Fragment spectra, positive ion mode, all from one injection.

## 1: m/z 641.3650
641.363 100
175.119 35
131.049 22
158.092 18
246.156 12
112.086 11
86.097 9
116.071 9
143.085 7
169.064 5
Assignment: Fragments with one fitting formula: 158.092 C6H12N3O2+, 143.085 C11H11+, 116.071 C5H10NO2+, 112.086 C5H10N3+, 86.097 C5H12N+. Possible markers: 86.097 (leucine or isoleucine immonium). Formula candidates: C33H49N6O7+ 0.11. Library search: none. Eluted at 515 s.

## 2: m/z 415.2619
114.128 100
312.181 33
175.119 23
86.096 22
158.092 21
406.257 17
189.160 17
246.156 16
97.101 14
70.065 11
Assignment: Fragments with one fitting formula: 158.092 C6H12N3O2+, 114.128 C7H16N+, 97.101 C7H13+, 86.096 C5H12N+, 70.065 C4H8N+. Possible markers: 86.096 (leucine or isoleucine immonium). No confident formula. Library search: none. Eluted at 521 s.

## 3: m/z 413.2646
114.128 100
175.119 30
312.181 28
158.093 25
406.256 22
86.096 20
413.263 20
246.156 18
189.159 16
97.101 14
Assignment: Fragments with one fitting formula: 158.093 C6H12N3O2+, 114.128 C7H16N+, 97.101 C7H13+, 86.096 C5H12N+. Possible markers: 86.096 (leucine or isoleucine immonium). No confident formula. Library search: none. Eluted at 530 s.

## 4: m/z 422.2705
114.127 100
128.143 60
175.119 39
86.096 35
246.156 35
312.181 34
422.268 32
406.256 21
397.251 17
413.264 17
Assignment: Fragments with one fitting formula: 128.143 C8H18N+, 114.127 C7H16N+, 86.096 C5H12N+. Possible markers: 86.096 (leucine or isoleucine immonium). No confident formula. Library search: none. Eluted at 536 s.

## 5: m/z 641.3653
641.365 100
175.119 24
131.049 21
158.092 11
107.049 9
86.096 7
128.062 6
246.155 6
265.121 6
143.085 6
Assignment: Fragments with one fitting formula: 158.092 C6H12N3O2+, 131.049 C9H7O+, 107.049 C7H7O+, 86.096 C5H12N+. Possible markers: 86.096 (leucine or isoleucine immonium). No confident formula. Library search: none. Eluted at 543 s.

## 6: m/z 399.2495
114.128 100 C7H16N+
100.112 29 C6H14N+
399.249 19 C21H31N6O2+ precursor
175.118 17 C6H15N4O2+
86.096 15 C5H12N+
158.092 14 C6H12N3O2+
70.065 10 C4H8N+
116.071 9 C5H10NO2+
246.155 8
390.243 7
Assignment: Best ion formula, uncertain: C21H31N6O2+. Eluted at 553 s.

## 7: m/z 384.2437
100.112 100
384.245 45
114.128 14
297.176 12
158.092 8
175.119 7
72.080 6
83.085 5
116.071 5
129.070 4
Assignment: Fragments with one fitting formula: 158.092 C6H12N3O2+, 114.128 C7H16N+, 100.112 C6H14N+. No confident formula. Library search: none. Eluted at 562 s.

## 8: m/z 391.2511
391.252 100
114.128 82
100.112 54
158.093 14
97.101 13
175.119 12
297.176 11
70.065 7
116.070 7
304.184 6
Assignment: Fragments with one fitting formula: 158.093 C6H12N3O2+, 116.070 C5H10NO2+, 114.128 C7H16N+, 100.112 C6H14N+, 97.101 C7H13+, 70.065 C4H8N+. No confident formula. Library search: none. Eluted at 577 s.

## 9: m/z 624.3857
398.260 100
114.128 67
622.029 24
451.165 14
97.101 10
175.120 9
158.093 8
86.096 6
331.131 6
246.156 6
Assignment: Fragments with one fitting formula: 158.093 C6H12N3O2+, 114.128 C7H16N+, 97.101 C7H13+, 86.096 C5H12N+. No confident formula. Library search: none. Eluted at 587 s.

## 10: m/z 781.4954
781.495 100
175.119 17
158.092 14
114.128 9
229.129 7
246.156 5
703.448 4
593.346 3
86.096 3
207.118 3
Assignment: Precursor loses C6H6 to 703.448. Fragments with one fitting formula: 158.092 C6H12N3O2+, 114.128 C7H16N+, 86.096 C5H12N+. Possible markers: 86.096 (leucine or isoleucine immonium). No confident formula. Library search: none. Eluted at 588 s.

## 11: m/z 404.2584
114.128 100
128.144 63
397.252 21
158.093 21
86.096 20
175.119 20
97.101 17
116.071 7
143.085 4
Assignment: Formula candidates: C27H34NO2+ 0.57. If right, neutral C27H33NO2, [M+H]+. Under C27H34NO2+: assigned ions: 143.085 C11H11+, 128.144 C8H18N+, 116.071 C5H10NO2+, 114.128 C7H16N+, 97.101 C7H13+, 86.096 C5H12N+. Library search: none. Eluted at 596 s.

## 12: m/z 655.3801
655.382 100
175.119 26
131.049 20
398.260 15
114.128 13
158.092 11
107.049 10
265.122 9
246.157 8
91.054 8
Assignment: Fragments with one fitting formula: 158.092 C6H12N3O2+, 114.128 C7H16N+, 107.049 C7H7O+. No confident formula. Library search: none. Eluted at 597 s.

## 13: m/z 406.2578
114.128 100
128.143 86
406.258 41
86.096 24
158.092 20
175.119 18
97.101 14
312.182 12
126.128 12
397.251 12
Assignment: Fragments with one fitting formula: 158.092 C6H12N3O2+, 128.143 C8H18N+, 114.128 C7H16N+, 97.101 C7H13+, 86.096 C5H12N+. Possible markers: 86.096 (leucine or isoleucine immonium). No confident formula. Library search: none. Eluted at 600 s.

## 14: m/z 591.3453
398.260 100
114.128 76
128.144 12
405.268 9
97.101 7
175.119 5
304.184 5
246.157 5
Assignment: Fragments with one fitting formula: 128.144 C8H18N+, 114.128 C7H16N+, 97.101 C7H13+. No confident formula. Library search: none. Eluted at 607 s.

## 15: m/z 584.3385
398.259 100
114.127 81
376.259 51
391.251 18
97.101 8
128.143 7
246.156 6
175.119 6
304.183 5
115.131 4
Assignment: Fragments with one fitting formula: 128.143 C8H18N+, 114.127 C7H16N+, 97.101 C7H13+. No confident formula. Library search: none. Eluted at 613 s.

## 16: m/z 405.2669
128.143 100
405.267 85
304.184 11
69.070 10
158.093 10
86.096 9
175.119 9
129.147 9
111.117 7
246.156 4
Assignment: Fragments with one fitting formula: 158.093 C6H12N3O2+, 128.143 C8H18N+, 111.117 C8H15+, 86.096 C5H12N+, 69.070 C5H9+. No confident formula. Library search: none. Eluted at 614 s.

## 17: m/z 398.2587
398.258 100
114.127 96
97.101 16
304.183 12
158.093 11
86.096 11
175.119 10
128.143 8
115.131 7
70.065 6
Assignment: Fragments with one fitting formula: 158.093 C6H12N3O2+, 128.143 C8H18N+, 114.127 C7H16N+, 97.101 C7H13+, 86.096 C5H12N+, 70.065 C4H8N+. Formula candidates: C27H32N3+ 0.32. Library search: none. Eluted at 631 s.

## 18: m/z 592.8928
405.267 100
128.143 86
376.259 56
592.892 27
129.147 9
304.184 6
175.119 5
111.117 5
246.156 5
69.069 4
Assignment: Fragments with one fitting formula: 128.143 C8H18N+, 111.117 C8H15+. No confident formula. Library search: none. Eluted at 633 s.

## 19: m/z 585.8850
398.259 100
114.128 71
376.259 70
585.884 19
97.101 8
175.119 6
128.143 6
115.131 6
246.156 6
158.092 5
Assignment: Fragments with one fitting formula: 158.092 C6H12N3O2+, 128.143 C8H18N+, 114.128 C7H16N+, 97.101 C7H13+. No confident formula. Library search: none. Eluted at 634 s.

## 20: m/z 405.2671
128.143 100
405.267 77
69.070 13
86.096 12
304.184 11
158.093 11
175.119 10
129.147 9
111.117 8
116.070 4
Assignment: Fragments with one fitting formula: 158.093 C6H12N3O2+, 128.143 C8H18N+, 111.117 C8H15+, 86.096 C5H12N+, 69.070 C5H9+. No confident formula. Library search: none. Eluted at 640 s.

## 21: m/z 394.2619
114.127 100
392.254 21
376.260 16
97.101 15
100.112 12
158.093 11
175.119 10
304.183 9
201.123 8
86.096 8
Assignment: Fragments with one fitting formula: 158.093 C6H12N3O2+, 114.127 C7H16N+, 100.112 C6H14N+, 97.101 C7H13+, 86.096 C5H12N+. Formula candidates: C19H40NO5S+ 0.14. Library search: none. Eluted at 642 s.

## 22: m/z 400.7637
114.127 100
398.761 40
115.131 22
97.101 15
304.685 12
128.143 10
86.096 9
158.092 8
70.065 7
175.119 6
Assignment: Fragments with one fitting formula: 158.092 C6H12N3O2+, 128.143 C8H18N+, 114.127 C7H16N+, 97.101 C7H13+, 86.096 C5H12N+, 70.065 C4H8N+. No confident formula. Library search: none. Eluted at 645 s.

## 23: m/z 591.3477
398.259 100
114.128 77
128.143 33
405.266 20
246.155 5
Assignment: Fragments with one fitting formula: 128.143 C8H18N+, 114.128 C7H16N+. No confident formula. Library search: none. Eluted at 647 s.

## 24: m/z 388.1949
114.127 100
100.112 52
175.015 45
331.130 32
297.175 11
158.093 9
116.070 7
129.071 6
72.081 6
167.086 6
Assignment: Fragments with one fitting formula: 167.086 C13H11+, 114.127 C7H16N+, 100.112 C6H14N+, 72.081 C4H10N+. No confident formula. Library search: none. Eluted at 650 s.

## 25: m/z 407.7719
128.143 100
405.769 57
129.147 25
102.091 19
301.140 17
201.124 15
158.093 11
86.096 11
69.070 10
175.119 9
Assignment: Fragments with one fitting formula: 128.143 C8H18N+, 102.091 C5H12NO+, 86.096 C5H12N+, 69.070 C5H9+. No confident formula. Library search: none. Eluted at 666 s.

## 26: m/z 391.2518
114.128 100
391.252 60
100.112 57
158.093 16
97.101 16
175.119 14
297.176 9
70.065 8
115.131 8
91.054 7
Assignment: Fragments with one fitting formula: 158.093 C6H12N3O2+, 114.128 C7H16N+, 100.112 C6H14N+, 97.101 C7H13+, 91.054 C7H7+, 70.065 C4H8N+. No confident formula. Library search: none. Eluted at 668 s.

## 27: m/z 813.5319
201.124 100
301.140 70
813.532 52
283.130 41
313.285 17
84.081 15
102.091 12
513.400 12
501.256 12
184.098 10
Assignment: Fragments with one fitting formula: 102.091 C5H12NO+, 84.081 C5H10N+. No confident formula. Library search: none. Eluted at 670 s.

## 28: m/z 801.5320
201.123 100 C9H17N2O3+
301.140 64
801.531 56 C39H73N6O11+ precursor
283.129 42 C13H19N2O5+
501.253 19
84.081 14 C5H10N+
102.091 11 C5H12NO+
165.103 9 C9H13N2O+
502.404 5
383.289 5
Assignment: Best ion formula, uncertain: C39H73N6O11+. Eluted at 673 s.

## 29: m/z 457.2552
285.242 100 C17H33O3+
98.984 15 H4O4P+
155.009 11 C3H8O5P+
85.101 5 C6H13+
71.086 5 C5H11+
421.233 5
Assignment: A weak lead: LPG 14:0, C20H41O9P, [M+H]+. Eluted at 676 s.

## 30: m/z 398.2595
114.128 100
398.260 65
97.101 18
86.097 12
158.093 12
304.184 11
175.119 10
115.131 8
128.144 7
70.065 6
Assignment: Fragments with one fitting formula: 158.093 C6H12N3O2+, 128.144 C8H18N+, 114.128 C7H16N+, 97.101 C7H13+, 86.097 C5H12N+, 70.065 C4H8N+. No confident formula. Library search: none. Eluted at 690 s.

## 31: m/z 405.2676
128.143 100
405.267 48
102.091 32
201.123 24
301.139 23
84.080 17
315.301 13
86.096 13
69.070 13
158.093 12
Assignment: Fragments with one fitting formula: 158.093 C6H12N3O2+, 128.143 C8H18N+, 102.091 C5H12NO+, 86.096 C5H12N+, 84.080 C5H10N+, 69.070 C5H9+. Possible markers: 84.080 (lysine or pipecolate immonium). No confident formula. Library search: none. Eluted at 701 s.

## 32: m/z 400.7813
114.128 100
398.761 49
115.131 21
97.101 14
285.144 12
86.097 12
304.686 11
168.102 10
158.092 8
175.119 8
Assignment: Fragments with one fitting formula: 168.102 C9H14NO2+, 158.092 C6H12N3O2+, 114.128 C7H16N+, 97.101 C7H13+, 86.097 C5H12N+. No confident formula. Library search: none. Eluted at 701 s.

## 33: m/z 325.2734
325.273 100 C20H37O3+ precursor
95.086 12 C7H11+
83.086 11 C6H11+
69.070 4 C5H9+
Assignment: C20H37O3+; most likely C20H36O3 as [M+H]+. No structure assigned. Eluted at 711 s.
Candidates for C20H36O3 [M+H]+, with the chance of each: 0.07 CC(=O)OC1CCCC2(C)C(C(C)CCCC(C)(C)O)CCC12; 0.03 CC(=O)OC1(C(C)CCCC(C)(C)O)CCC2CCCCC21C; 0.90 other

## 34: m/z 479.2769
325.274 100 C20H37O3+
155.010 49 C3H8O5P+
98.984 23 H4O4P+
461.267 17 C23H42O7P+
95.085 12 C7H11+
83.086 8 C6H11+
121.101 5 C9H13+
Assignment: Best ion formula, uncertain: C23H44O8P+. Likely class: Glycerophospholipids. Eluted at 726 s.

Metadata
Organism or sample type: Pseudoalteromonas
MS platform: impact II
Study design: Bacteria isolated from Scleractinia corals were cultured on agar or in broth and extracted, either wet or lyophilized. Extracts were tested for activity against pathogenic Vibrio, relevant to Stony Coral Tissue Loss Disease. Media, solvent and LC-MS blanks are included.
Extract: Lyophilized
Strain: Cnat2-18
Medium: broth
Title: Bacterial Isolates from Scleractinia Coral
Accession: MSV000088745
